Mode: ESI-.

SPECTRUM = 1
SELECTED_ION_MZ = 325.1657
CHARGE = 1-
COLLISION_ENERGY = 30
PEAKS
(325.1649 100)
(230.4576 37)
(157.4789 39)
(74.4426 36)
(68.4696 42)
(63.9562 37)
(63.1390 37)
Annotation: Best ion formula, uncertain: C17H25O6-. A better scan would help confirm this. Much of the strong signal is not assigned to this ion. The spectrum may be mixed. RT 1250 s.

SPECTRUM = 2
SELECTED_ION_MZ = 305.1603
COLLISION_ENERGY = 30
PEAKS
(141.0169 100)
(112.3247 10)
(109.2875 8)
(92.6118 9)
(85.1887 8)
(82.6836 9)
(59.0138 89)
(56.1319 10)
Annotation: Best ion formula, uncertain: C14H25O7-. A better scan would help confirm this. Much of the strong signal is not assigned to this ion. The spectrum may be mixed. RT 1252 s.

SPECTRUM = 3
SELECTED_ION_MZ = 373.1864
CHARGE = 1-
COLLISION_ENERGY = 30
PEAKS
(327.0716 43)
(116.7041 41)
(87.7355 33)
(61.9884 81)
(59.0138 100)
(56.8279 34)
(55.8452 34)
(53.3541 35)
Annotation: Best ion formula, uncertain: C18H29O8-. Much of the strong signal is not assigned to this ion. The spectrum may be mixed. RT 1255 s.

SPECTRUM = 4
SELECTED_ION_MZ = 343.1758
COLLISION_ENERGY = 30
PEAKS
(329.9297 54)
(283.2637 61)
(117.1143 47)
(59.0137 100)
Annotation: Best ion formula, uncertain: C17H27O7-. RT 1255 s.

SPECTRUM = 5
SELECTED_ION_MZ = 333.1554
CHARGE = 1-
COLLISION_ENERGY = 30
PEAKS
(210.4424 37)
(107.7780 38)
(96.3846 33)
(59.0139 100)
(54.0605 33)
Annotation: Best ion formula, uncertain: C15H25O8-. A better scan would help confirm this. Much of the strong signal is not assigned to this ion. RT 1255 s.

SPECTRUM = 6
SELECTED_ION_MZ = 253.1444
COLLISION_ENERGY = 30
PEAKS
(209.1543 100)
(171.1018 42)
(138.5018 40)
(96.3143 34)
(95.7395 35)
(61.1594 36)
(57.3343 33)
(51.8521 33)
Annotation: C14H21O4-; most likely C14H22O4 as [M-H]-. No structure assigned. The spectrum may be mixed. RT 1253 s.

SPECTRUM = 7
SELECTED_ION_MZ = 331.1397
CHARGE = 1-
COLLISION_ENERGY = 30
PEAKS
(271.1586 15)
(271.1207 24)
(198.7877 13)
(63.8859 14)
(59.0138 100) = C2H3O2-
Annotation: Best ion formula, uncertain: C15H23O8-. Confidence 0.72. RT 1257 s.

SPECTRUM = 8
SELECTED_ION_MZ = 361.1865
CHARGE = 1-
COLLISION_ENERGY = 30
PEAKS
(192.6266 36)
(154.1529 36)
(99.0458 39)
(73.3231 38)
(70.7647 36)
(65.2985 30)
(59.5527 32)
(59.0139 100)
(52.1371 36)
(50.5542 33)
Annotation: Ion formula C17H29O8-; adduct and structure open. Much of the strong signal is not assigned to this ion. The spectrum may be mixed. RT 1257 s.

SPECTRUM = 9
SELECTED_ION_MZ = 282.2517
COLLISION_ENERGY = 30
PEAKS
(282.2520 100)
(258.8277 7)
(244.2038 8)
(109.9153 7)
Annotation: Best ion formula, uncertain: C18H33O2-. What was isolated is the M+1 isotope of that ion. RT 1253 s.

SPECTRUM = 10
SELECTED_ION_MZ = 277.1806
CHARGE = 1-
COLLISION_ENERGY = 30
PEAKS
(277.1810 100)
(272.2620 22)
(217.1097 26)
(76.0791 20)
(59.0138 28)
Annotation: Ion formula C17H25O3-; adduct and structure open. RT 1250 s.

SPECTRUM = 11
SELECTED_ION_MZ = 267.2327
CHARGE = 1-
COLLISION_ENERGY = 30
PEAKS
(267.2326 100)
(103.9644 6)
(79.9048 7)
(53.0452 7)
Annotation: Best ion formula, uncertain: C17H31O2-. A better scan would help confirm this. RT 1252 s.

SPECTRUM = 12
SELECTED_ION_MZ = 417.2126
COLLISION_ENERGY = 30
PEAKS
(196.4789 11)
(150.4030 13)
(121.0861 12) = C5H13O3-
(59.0139 100) = C2H3O2-
Annotation: Best ion formula, uncertain: C20H33O9-. A better scan would help confirm this. Confidence 0.88. The spectrum may be mixed. RT 1252 s.

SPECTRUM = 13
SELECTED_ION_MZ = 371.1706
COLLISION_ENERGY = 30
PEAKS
(126.0887 63)
(59.0139 100) = C2H3O2-
Annotation: Best ion formula, uncertain: C18H27O8-. Another ion of the same compound would help confirm this. Confidence 0.84. The spectrum may be mixed. RT 1253 s.

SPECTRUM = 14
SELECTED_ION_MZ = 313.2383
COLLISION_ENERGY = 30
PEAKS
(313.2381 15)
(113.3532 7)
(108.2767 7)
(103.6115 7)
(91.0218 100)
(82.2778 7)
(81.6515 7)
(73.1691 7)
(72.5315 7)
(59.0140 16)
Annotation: Best ion formula, uncertain: C18H33O4-. A better scan would help confirm this. Much of the strong signal is not assigned to this ion. The spectrum may be mixed. RT 1251 s.

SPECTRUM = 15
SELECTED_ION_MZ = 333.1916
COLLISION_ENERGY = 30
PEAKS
(225.1499 32) = C13H21O3-
(189.8703 32)
(110.7295 33)
(81.5624 32)
(59.0139 100) = C2H3O2-
Annotation: Best ion formula, uncertain: C16H29O7-. Confidence 0.90. The spectrum may be mixed. RT 1255 s.

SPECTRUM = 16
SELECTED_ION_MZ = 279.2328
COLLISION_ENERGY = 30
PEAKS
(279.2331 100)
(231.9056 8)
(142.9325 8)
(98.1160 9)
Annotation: Ion formula C18H31O2-; adduct and structure open. A better scan would help confirm this. RT 1251 s.

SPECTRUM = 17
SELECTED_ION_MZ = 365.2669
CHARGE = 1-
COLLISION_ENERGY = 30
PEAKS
(283.2644 100) = C18H35O2- (loss of C2H3NaO2)
(234.4872 13)
(229.8509 16)
(159.5252 12)
(149.4079 14)
(117.7435 11)
Annotation: Best ion formula, uncertain: C20H38NaO4-. Another ion of the same compound would help confirm this. Confidence 0.85. RT 1255 s.

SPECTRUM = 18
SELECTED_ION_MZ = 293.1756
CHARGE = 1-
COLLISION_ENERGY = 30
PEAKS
(293.1761 43) = precursor
(249.1850 49) = C16H25O2- (loss of CO2)
(236.1052 6)
(221.1546 5) = C14H21O2- (loss of C3H4O2)
(194.1626 4)
(193.1597 100) = C13H21O-
(192.1154 10) = C12H16O2-•
(136.0894 3)
(61.9883 4)
(59.0138 6) = C2H3O2-
Annotation: C17H25O4-; most likely C17H26O4 as [M-H]-. No structure assigned. Confidence 0.83. RT 1255 s.

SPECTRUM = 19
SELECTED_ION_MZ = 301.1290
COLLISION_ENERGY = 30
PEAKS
(121.0297 100) = C7H5O2-
(89.1544 19)
(82.4475 16)
(70.4323 17)
(66.8661 18)
(66.1888 17)
(59.0139 52) = C2H3O2-
(52.4580 18)
Annotation: Ion formula C14H21O7-; adduct and structure open. A better scan would help confirm this. Confidence 0.94. The spectrum may be mixed. RT 1253 s.

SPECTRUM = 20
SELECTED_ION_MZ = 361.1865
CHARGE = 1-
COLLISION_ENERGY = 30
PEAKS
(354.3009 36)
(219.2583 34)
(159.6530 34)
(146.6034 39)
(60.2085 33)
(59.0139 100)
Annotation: Best ion formula, uncertain: C17H29O8-. Much of the strong signal is not assigned to this ion. RT 1251 s.

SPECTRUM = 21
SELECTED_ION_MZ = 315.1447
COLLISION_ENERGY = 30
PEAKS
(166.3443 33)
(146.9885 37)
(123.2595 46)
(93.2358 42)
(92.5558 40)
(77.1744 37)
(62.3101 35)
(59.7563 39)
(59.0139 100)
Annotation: Best ion formula, uncertain: C15H23O7-. A better scan would help confirm this. Much of the strong signal is not assigned to this ion. RT 1252 s.

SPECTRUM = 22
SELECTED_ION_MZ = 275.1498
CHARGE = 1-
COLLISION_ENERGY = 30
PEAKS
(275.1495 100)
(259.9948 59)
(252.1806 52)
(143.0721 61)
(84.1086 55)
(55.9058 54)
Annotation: Best ion formula, uncertain: C13H23O6-. A better scan would help confirm this. Much of the strong signal is not assigned to this ion. RT 1256 s.

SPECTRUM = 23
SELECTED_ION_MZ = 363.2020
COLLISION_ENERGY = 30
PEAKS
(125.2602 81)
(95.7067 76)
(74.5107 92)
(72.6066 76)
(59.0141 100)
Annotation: Best ion formula, uncertain: C17H31O8-. A better scan would help confirm this. Much of the strong signal is not assigned to this ion. RT 1254 s.

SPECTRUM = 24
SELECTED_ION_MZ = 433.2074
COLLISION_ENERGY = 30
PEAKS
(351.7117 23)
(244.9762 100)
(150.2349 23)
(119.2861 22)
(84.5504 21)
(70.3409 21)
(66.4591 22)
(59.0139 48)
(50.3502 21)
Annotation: Best ion formula, uncertain: C20H33O10-. A better scan would help confirm this. Much of the strong signal is not assigned to this ion. The spectrum may be mixed. RT 1250 s.

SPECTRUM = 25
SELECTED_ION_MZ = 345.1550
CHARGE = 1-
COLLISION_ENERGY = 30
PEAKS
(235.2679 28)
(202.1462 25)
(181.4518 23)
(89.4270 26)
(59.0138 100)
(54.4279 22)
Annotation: Best ion formula, uncertain: C16H25O8-. Much of the strong signal is not assigned to this ion. RT 1255 s.

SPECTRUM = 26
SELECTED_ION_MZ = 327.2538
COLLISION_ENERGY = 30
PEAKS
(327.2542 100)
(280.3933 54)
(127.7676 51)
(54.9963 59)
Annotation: Best ion formula, uncertain: C19H35O4-. A better scan would help confirm this. Much of the strong signal is not assigned to this ion. The spectrum may be mixed. RT 1252 s.

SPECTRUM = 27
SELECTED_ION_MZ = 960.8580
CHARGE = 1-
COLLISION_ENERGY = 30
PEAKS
(737.8361 9)
(469.2728 9)
(295.2641 62) = C19H35O2-
(267.2330 100) = C17H31O2-
(244.2159 8)
(220.2083 7)
(198.9469 8)
Annotation: Best ion formula, uncertain: C60H114NO7-. A better scan would help confirm this. Confidence 0.71. RT 1255 s.

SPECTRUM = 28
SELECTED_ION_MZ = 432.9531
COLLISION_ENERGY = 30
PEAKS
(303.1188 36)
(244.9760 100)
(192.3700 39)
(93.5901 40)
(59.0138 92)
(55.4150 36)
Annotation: Likely inorganic or metal-containing ion. A better scan would help confirm this. Confidence 0.78. The spectrum may be mixed. RT 1255 s.

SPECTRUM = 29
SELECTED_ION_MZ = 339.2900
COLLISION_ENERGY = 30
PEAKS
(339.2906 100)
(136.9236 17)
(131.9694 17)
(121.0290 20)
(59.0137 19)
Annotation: Best ion formula, uncertain: C21H39O3-. The spectrum may be mixed. RT 1251 s.

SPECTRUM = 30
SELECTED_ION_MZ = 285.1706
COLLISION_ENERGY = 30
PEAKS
(285.1729 17) = precursor
(225.9785 20)
(201.9809 20)
(181.0345 18)
(121.0301 17) = C7H5O2-
(59.0138 100) = C2H3O2-
Annotation: Best ion formula, uncertain: C15H25O5-. Confidence 0.53. The spectrum may be mixed. RT 1252 s.

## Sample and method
Species: Caenorhabditis elegans
Mass spectrometer: Thermo Orbitrap ID-X Tribrid
This injection: genotype: osm-8(dr170) ptr-23(dr180) double mutant; material: whole worms (day 1 adults); method: negative mode lipidomics, C18; medium: NGM plates with OP50, 51 mM NaCl; time: day 1 adult; chromatography: Reversed phase; Thermo Accucore Vanquish C18+ UHPLC (100 x 2.1mm, 1.5um)
Dataset: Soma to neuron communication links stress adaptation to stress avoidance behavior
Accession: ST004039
